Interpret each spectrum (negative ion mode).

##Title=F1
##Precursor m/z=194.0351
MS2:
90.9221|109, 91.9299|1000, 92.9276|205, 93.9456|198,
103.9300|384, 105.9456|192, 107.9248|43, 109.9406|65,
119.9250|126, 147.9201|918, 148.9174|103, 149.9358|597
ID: Reads as inorganic or metal-containing ion. The spectrum may be mixed. tR 121 s. Energy setting: 21.5.

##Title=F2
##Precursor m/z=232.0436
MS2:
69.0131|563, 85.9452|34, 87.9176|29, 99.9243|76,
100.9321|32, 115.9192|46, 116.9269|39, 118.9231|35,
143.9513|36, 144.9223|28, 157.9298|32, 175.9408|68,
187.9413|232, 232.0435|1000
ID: Reads as inorganic or metal-containing ion. The spectrum may be mixed. tR 121 s. Energy setting: 21.5.

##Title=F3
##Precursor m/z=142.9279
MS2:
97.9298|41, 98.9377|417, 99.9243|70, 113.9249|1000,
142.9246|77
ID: Reads as inorganic or metal-containing ion. tR 120 s. Energy setting: 21.5.

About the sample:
Source: Solanum lycopersicum
Acquired on: Thermo Q Exactive Plus Orbitrap
Material: roots
Strain: Moneymaker
Method: C30 reversed phase, negative mode
Extract: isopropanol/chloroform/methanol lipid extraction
Treatment: hypoxia (48 h waterlogging)
Sample: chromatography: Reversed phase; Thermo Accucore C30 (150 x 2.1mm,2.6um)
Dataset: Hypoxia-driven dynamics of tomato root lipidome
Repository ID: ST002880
